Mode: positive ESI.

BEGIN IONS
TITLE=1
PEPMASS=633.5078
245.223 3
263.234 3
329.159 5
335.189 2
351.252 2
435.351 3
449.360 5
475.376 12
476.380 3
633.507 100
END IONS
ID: Best ion formula, uncertain: C37H70NaO6+. This scan alone may not settle the call. (p = 0.70). tR 523 s.
Peak assignments: 633.507: C37H70NaO6+ precursor; 475.376: C28H52NaO4+; 449.360: C26H50NaO4+; 351.252: C21H35O4+; 263.234: C16H32NaO+

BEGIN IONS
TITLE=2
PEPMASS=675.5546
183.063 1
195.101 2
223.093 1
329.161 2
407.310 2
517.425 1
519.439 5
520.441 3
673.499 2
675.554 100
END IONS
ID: Ion formula C40H76NaO6+; adduct and structure open. This scan alone may not settle the call. tR 578 s.

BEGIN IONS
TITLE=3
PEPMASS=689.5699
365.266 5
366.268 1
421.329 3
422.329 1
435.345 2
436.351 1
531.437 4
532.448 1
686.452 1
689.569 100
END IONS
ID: Best ion formula, uncertain: C41H78NaO6+. tR 566 s.
Peak assignments: 531.437: C32H60NaO4+; 435.345: C25H48NaO4+; 421.329: C24H46NaO4+; 365.266: C20H38NaO4+

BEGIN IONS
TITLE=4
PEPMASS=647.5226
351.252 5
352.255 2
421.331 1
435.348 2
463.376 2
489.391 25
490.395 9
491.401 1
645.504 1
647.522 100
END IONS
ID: Best ion formula, uncertain: C38H72NaO6+. (p = 0.65). tR 505 s.
Peak assignments: 647.522: C38H72NaO6+ precursor; 489.391: C29H54NaO4+; 463.376: C27H52NaO4+; 435.348: C27H47O4+; 421.331: C26H45O4+; 351.252: C19H36NaO4+

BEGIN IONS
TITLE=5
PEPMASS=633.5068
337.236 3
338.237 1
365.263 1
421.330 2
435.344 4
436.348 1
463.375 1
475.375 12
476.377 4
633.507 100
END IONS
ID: Best ion formula, uncertain: C37H70NaO6+. tR 487 s.
Peak assignments: 633.507: C37H70NaO6+ precursor; 475.375: C28H52NaO4+; 463.375: C27H52NaO4+; 435.344: C25H48NaO4+; 337.236: C18H34NaO4+

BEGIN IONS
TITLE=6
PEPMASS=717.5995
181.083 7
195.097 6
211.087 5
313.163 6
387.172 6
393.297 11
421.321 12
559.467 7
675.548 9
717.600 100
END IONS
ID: Best ion formula, uncertain: C43H82NaO6+. This scan alone may not settle the call. tR 629 s.

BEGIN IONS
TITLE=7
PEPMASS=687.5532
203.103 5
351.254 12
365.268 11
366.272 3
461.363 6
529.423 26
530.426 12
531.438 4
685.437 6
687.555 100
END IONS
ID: Best ion formula, uncertain: C41H76NaO6+. tR 529 s.
Peak assignments: 687.555: C41H76NaO6+ precursor; 531.438: C32H60NaO4+; 529.423: C32H58NaO4+; 461.363: C29H49O4+; 365.268: C22H37O4+; 351.254: C21H35O4+

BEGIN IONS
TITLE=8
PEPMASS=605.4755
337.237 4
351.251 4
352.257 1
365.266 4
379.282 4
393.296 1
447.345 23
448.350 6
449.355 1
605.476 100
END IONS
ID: Best ion formula, uncertain: C35H66NaO6+. tR 477 s.
Peak assignments: 605.476: C35H66NaO6+ precursor; 447.345: C26H48NaO4+; 393.296: C22H42NaO4+; 379.282: C21H40NaO4+; 365.266: C20H38NaO4+; 351.251: C19H36NaO4+; 337.237: C20H33O4+

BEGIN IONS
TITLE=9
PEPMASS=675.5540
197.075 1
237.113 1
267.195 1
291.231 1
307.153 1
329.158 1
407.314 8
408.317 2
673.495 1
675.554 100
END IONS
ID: Best ion formula, uncertain: C40H76NaO6+. This scan alone may not settle the call. (p = 0.81). tR 619 s.
Peak assignments: 675.554: C40H76NaO6+ precursor; 291.231: C19H31O2+; 267.195: C16H27O3+; 237.113: C13H17O4+

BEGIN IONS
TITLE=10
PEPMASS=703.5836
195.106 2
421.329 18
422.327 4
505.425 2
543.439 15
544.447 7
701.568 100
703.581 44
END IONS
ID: Best ion formula, uncertain: C42H80NaO6+. This scan alone may not settle the call. tR 494 s.

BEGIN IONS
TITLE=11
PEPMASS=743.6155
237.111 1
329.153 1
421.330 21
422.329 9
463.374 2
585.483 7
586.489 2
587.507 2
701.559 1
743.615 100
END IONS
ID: Best ion formula, uncertain: C45H84NaO6+. tR 605 s.
Peak assignments: 743.615: C45H84NaO6+ precursor; 463.374: C27H52NaO4+; 237.111: C13H17O4+

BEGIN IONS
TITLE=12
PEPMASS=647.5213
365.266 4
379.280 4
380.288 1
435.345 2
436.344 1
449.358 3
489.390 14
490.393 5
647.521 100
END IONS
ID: Best ion formula, uncertain: C38H72NaO6+. tR 540 s.
Peak assignments: 647.521: C38H72NaO6+ precursor; 489.390: C29H54NaO4+; 449.358: C26H50NaO4+; 435.345: C25H48NaO4+; 365.266: C20H38NaO4+

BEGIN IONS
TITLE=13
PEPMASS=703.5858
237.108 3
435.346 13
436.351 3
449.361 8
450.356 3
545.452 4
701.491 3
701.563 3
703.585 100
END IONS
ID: Best ion formula, uncertain: C42H80NaO6+. tR 611 s.
Peak assignments: 703.585: C42H80NaO6+ precursor; 545.452: C33H62NaO4+

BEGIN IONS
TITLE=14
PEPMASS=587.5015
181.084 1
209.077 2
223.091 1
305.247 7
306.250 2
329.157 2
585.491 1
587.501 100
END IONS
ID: Best ion formula, uncertain: C36H68NaO4+. tR 578 s.

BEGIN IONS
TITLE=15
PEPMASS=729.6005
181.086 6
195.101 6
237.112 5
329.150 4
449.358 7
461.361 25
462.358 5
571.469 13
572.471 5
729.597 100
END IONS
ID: Ion C44H82NaO6+, likely [M+Na]+ of C44H82O6; structure open. Likely class: Glycerolipids. This scan alone may not settle the call. (p = 0.76). tR 570 s.
Peak assignments: 729.597: C44H82NaO6+ precursor; 571.469: C35H64NaO4+; 237.112: C13H17O4+; 195.101: C11H15O3+; 181.086: C10H13O3+

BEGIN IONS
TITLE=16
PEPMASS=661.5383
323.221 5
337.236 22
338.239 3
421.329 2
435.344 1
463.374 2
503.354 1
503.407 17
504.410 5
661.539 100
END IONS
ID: Ion C39H74NaO6+, likely [M+Na]+ of C39H74O6; structure open. (p = 0.82). tR 520 s.
Peak assignments: 661.539: C39H74NaO6+ precursor; 503.407: C30H56NaO4+; 463.374: C27H52NaO4+; 435.344: C25H48NaO4+; 421.329: C24H46NaO4+; 337.236: C18H34NaO4+; 323.221: C19H31O4+

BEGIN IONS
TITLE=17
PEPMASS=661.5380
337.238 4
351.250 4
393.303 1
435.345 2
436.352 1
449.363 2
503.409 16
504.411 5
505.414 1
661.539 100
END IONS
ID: Best ion formula, uncertain: C39H74NaO6+. This scan alone may not settle the call. tR 558 s.

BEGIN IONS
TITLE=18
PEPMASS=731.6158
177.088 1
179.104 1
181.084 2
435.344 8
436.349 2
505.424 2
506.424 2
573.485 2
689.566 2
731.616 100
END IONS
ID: Best ion formula, uncertain: C44H84NaO6+. This scan alone may not settle the call. (p = 0.69). tR 631 s.
Peak assignments: 731.616: C44H84NaO6+ precursor; 573.485: C35H66NaO4+; 435.344: C25H48NaO4+; 181.084: C8H14NaO3+; 179.104: C9H16NaO2+; 177.088: C9H14NaO2+

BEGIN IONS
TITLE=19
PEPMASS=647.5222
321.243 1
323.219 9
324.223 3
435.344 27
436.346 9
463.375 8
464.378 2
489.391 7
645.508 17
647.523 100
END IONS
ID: Best ion formula, uncertain: C38H72NaO6+. This scan alone may not settle the call. (p = 0.77). tR 476 s.
Peak assignments: 647.523: C38H72NaO6+ precursor; 489.391: C29H54NaO4+; 463.375: C27H52NaO4+; 435.344: C25H48NaO4+; 323.219: C17H32NaO4+; 321.243: C20H33O3+

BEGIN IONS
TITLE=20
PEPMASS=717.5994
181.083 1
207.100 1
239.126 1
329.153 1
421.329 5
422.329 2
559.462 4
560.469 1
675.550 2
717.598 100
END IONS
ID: Ion formula C43H82NaO6+; adduct and structure open. This scan alone may not settle the call. tR 599 s.

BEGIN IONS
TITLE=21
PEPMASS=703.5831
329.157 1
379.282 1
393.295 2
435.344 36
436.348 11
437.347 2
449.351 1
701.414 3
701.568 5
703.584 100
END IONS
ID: Best ion formula, uncertain: C42H80NaO6+. tR 561 s.
Peak assignments: 703.584: C42H80NaO6+ precursor; 435.344: C25H48NaO4+

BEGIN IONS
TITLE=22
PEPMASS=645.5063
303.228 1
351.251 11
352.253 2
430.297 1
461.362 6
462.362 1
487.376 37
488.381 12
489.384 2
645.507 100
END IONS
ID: Best ion formula, uncertain: C38H70NaO6+. This scan alone may not settle the call. (p = 0.78). tR 482 s.
Peak assignments: 645.507: C38H70NaO6+ precursor; 487.376: C29H52NaO4+; 461.362: C29H49O4+; 351.251: C19H36NaO4+

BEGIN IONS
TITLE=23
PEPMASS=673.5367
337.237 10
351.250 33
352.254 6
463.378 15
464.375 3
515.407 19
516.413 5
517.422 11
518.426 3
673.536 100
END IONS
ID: Best ion formula, uncertain: C40H74NaO6+. This scan alone may not settle the call. (p = 0.69). tR 511 s.
Peak assignments: 673.536: C40H74NaO6+ precursor; 517.422: C31H58NaO4+; 515.407: C31H56NaO4+; 463.378: C29H51O4+; 351.250: C19H36NaO4+; 337.237: C20H33O4+

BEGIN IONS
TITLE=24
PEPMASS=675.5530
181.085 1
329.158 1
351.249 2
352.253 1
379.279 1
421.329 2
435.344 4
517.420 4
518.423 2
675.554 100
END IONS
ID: Best ion formula, uncertain: C40H76NaO6+. This scan alone may not settle the call. tR 543 s.

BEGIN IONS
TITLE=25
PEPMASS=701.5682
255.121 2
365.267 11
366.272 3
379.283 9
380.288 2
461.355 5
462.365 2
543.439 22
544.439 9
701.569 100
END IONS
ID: Best ion formula, uncertain: C42H78NaO6+. tR 552 s.
Peak assignments: 701.569: C42H78NaO6+ precursor; 543.439: C33H60NaO4+; 365.267: C20H38NaO4+; 255.121: C11H20NaO5+

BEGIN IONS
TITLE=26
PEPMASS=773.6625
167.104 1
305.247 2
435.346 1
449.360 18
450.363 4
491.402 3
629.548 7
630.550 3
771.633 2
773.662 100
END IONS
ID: Best ion formula, uncertain: C47H90NaO6+. tR 541 s.
Peak assignments: 773.662: C47H90NaO6+ precursor; 629.548: C39H74NaO4+; 449.360: C26H50NaO4+; 435.346: C27H47O4+; 305.247: C20H33O2+; 167.104: C8H16NaO2+

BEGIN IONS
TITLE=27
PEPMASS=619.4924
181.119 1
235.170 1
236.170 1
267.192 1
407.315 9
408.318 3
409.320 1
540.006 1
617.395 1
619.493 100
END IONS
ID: Best ion formula, uncertain: C36H68NaO6+. This scan alone may not settle the call. (p = 0.74). tR 517 s.
Peak assignments: 619.493: C36H68NaO6+ precursor; 267.192: C14H28NaO3+; 235.170: C15H23O2+; 181.119: C9H18NaO2+

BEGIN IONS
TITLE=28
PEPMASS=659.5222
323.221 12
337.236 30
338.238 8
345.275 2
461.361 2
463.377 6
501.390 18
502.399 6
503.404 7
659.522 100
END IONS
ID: Best ion formula, uncertain: C39H72NaO6+. This scan alone may not settle the call. (p = 0.80). tR 493 s.
Peak assignments: 659.522: C39H72NaO6+ precursor; 501.390: C30H54NaO4+; 345.275: C21H38NaO2+; 337.236: C18H34NaO4+; 323.221: C19H31O4+

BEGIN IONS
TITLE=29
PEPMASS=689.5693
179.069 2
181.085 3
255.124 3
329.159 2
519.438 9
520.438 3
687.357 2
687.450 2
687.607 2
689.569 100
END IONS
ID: Best ion formula, uncertain: C41H78NaO6+. This scan alone may not settle the call. tR 605 s.

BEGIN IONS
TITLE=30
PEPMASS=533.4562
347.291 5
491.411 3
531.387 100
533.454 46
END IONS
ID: Best ion formula, uncertain: C32H62NaO4+. This scan alone may not settle the call. Some main peaks are unassigned, so the spectrum may be mixed. tR 491 s.

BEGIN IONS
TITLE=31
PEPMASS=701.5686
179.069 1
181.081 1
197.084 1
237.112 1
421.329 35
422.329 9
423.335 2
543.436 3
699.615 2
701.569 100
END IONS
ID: Best ion formula, uncertain: C42H78NaO6+. (p = 0.60). tR 496 s.
Peak assignments: 701.569: C42H78NaO6+ precursor; 421.329: C24H46NaO4+

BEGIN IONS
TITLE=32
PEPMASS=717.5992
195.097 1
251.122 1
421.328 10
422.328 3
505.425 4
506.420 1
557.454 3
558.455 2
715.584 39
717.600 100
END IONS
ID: Best ion formula, uncertain: C43H82NaO6+. This scan alone may not settle the call. tR 555 s.

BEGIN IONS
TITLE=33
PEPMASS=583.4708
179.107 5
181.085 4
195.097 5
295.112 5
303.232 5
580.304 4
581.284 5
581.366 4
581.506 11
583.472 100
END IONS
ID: Best ion formula, uncertain: C36H64NaO4+. This scan alone may not settle the call. tR 500 s.

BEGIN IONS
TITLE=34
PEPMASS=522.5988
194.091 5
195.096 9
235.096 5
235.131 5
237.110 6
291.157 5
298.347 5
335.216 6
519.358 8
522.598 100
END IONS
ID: Best ion formula, uncertain: C36H76N+. This scan alone may not settle the call. tR 568 s.

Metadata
Instrument: maXis
Sample metadata: method: LC-MS/MS, maXis Q-ToF, positive mode; material: synthetic acyl ester mixture with fatty acid C9:0; run type: standard
Dataset: Synthetic mixtures of acyl esters
Keywords: acyl esters, lipid
Repository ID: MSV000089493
